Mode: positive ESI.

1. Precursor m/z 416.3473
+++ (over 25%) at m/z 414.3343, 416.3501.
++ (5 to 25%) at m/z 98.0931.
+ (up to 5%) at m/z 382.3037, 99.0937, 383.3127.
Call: Composition C27H46NO2+; not identified further. Observed at 704 s.

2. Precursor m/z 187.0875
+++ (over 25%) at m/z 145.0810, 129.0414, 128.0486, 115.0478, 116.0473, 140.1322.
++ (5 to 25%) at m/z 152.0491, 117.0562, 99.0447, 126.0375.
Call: Mass differences fit H2O + NH3 to 152.0491. Observed at 686 s.

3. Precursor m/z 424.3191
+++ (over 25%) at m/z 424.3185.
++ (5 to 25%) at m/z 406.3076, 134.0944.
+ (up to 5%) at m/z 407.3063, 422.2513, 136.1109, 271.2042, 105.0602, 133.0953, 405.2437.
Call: Formula candidates: C23H42N3O4+, score 0.27. Mass differences fit H2O to 406.3076. Observed at 742 s.

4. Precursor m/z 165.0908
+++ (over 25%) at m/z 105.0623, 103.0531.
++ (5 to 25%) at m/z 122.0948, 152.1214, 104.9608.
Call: Ion C10H13O2+, likely [M+H]+ of C10H12O2; structure open. Much of the strong signal is not assigned to this ion. Observed at 698 s.

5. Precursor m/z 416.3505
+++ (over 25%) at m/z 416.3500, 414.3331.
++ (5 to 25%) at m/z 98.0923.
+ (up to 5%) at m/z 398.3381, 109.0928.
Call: Composition C27H46NO2+; not identified further. Observed at 725 s.

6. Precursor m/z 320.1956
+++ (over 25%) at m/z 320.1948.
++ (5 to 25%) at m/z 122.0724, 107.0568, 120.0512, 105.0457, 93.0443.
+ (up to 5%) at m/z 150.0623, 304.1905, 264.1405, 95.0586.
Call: Formula candidates: C17H26N3O3+, score 0.29. Observed at 737 s.

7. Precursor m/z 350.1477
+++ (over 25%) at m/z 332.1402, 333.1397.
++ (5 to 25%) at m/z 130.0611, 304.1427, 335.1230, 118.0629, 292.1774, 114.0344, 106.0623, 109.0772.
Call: Ion C20H20N3O3+, likely [M+H]+ of C20H19N3O3; structure open. This scan alone may not settle the call. Confidence 0.72. Observed at 695 s.
Peak formulas, by exact mass: 332.1402: C20H18N3O2+; 304.1427: C19H18N3O+; 130.0611: C4H8N3O2+; 118.0629: C8H8N+; 109.0772: C6H9N2+

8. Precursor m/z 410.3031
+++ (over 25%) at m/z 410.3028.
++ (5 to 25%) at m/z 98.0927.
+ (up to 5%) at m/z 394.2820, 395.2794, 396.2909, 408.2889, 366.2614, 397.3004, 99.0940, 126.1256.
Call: Composition C27H40NO2+; not identified further. Observed at 703 s.

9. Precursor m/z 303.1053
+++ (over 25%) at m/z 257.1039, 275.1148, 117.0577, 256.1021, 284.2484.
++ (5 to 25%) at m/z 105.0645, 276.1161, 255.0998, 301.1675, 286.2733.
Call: Mass differences fit CH4S to 255.0998. Observed at 705 s.

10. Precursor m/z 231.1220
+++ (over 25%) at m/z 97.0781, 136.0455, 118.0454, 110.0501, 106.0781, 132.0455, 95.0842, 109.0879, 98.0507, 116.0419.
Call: No confident match or formula. Observed at 674 s.

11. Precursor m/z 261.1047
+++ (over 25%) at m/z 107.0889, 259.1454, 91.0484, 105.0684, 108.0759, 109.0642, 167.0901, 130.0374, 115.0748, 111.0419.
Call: Unknown. Observed at 735 s.

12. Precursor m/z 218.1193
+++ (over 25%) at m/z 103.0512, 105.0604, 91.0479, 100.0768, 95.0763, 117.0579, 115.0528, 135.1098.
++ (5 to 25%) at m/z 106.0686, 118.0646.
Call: By mass alone: 100.0768 C5H10NO+. Observed at 693 s.

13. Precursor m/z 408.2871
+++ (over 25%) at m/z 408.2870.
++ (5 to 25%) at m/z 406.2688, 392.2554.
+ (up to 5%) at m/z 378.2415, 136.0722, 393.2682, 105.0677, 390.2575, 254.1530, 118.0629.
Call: Formula candidates: C22H38N3O4+, score 0.28; C27H38NO2+, score 0.22. Observed at 728 s.

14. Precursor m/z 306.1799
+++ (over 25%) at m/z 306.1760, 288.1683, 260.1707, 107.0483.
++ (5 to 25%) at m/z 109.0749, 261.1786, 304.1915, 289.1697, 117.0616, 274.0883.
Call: Formula candidates: C14H25N3NaO3+, score 0.09. Mass differences fit H2O to 288.1683, CH2O2 to 260.1707. Observed at 765 s.

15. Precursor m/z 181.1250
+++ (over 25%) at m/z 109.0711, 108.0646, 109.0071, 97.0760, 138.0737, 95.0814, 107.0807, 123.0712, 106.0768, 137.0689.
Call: Unknown. Observed at 692 s.

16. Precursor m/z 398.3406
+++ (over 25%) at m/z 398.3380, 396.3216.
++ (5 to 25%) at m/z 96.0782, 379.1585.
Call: Formula candidates: C27H44NO+, score 0.47. Observed at 743 s.

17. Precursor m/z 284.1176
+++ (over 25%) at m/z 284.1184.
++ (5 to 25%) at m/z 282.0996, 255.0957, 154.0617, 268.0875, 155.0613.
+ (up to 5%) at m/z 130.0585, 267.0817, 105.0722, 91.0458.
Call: Best ion formula, uncertain: C19H14N3+. This scan alone may not settle the call. Observed at 707 s.

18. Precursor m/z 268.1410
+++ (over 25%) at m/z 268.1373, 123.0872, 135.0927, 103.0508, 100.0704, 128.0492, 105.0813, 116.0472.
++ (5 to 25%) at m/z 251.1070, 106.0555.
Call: No confident match or formula. Observed at 696 s.

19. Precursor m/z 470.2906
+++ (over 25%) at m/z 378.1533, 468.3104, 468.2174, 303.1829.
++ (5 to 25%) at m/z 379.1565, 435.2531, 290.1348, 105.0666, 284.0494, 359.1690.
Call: Mass differences fit H2O + NH3 to 435.2531. Observed at 732 s.

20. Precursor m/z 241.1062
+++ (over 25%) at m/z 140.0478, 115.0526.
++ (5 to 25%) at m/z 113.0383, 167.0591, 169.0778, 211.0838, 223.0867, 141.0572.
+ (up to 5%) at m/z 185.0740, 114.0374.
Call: Formula candidates: C12H17O5+, score 0.25. Observed at 773 s.

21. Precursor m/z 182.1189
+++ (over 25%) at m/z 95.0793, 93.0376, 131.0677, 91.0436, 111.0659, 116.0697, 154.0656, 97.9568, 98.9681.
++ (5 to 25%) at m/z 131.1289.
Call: Unassigned. Observed at 747 s.

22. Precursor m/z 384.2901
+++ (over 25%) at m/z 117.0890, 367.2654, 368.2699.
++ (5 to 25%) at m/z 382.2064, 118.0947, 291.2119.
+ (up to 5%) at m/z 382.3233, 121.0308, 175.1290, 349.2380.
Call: Formula candidates: C25H38NO2+, score 0.83. The first would be C25H37NO2 as [M+H]+. If C25H38NO2+: fragments: 367.2654 C25H35O2+, 291.2119 C22H27+, 117.0890 C6H13O2+. Observed at 760 s.

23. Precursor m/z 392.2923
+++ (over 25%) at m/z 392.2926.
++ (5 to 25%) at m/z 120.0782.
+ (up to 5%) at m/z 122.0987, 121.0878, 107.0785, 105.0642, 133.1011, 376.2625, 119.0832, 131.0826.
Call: Best ion formula, uncertain: C27H38NO+. Another ion of the same compound would help confirm this. Observed at 700 s.

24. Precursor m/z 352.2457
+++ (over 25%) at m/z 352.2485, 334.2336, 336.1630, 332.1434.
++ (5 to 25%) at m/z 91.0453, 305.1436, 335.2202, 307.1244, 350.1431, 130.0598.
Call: Mass differences fit NH3 to 335.2202, H2O to 334.2336. Observed at 692 s.

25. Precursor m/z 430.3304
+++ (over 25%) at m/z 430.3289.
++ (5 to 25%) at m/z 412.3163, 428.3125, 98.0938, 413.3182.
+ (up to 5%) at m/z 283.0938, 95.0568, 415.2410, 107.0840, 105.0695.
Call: Best ion formula, uncertain: C27H44NO3+. Observed at 683 s.

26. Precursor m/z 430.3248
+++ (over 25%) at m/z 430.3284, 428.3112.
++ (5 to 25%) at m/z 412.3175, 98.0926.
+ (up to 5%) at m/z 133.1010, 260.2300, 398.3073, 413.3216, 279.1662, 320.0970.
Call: Formula candidates: C22H44N3O5+, score 0.25. Observed at 686 s.

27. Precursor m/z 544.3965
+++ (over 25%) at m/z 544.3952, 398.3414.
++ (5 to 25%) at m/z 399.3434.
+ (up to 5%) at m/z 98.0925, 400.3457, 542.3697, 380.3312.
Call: Best ion formula, uncertain: C33H54NO5+. Class: Steroids and steroid derivatives. Confidence 0.68. Observed at 719 s.
Chance of each structure for C33H53NO5 [M+H]+: CC1CCC2C(C)C3CCC4C(CC5C4CC(O)C4CC(OC(=O)CCCCC(=O)O)CCC45C)C3CN2C1 (in silico): 11%; CC1CCC2C(C)C3C(CC4C5CC=C6CC(OC7OC(C)C(O)C(O)C7O)CCC6(C)C5CCC43C)N2C1 (in silico): 3%; not listed: 86%
Peak formulas, by exact mass: 544.3952: C33H54NO5+ (precursor); 398.3414: C27H44NO+

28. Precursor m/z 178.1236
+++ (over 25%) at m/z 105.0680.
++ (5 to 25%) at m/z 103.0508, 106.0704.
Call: Best ion formula, uncertain: C11H16NO+. This scan alone may not settle the call. Confidence 0.82. Observed at 710 s.
Peak formulas, by exact mass: 105.0680: C8H9+

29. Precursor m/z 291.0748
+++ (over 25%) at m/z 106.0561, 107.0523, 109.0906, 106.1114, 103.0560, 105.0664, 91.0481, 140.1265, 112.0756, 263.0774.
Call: Best ion formula, uncertain: C17H11N2O3+. Another ion of the same compound would help confirm this. Much of the strong signal is not assigned to this ion. Observed at 720 s.

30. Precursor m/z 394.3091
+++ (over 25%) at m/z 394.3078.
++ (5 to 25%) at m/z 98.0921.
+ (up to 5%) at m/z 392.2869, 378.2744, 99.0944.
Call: Best ion formula, uncertain: C27H40NO+. This scan alone may not settle the call. Observed at 751 s.

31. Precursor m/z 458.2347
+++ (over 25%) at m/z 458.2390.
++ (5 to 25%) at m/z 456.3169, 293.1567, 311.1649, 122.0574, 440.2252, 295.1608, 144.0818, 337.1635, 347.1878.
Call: Mass differences fit H2O to 440.2252. Observed at 734 s.

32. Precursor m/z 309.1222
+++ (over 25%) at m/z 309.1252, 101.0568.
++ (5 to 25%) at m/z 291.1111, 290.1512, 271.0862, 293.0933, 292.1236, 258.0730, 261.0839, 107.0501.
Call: Mass differences fit H2O to 291.1111. Observed at 758 s.

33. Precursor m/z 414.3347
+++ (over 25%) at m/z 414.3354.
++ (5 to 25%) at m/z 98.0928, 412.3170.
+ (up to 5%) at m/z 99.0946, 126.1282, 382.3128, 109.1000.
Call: Composition C27H44NO2+; not identified further. Observed at 688 s.

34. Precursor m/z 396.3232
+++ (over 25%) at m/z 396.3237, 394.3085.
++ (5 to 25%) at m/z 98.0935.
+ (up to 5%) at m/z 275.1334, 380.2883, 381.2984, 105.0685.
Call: Composition C27H42NO+; not identified further. Observed at 766 s.

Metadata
Sample origin: Bacteria (unidentified marine isolate)
Instrument: micrOTOF-Q II
Medium: A1 liquid medium
Insecticidal activity class: C
Extract: ethyl acetate
Method: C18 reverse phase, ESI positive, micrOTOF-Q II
Material: bacterial culture extract
Title: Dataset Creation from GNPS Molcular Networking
Keywords: Marine, Bacteria
MassIVE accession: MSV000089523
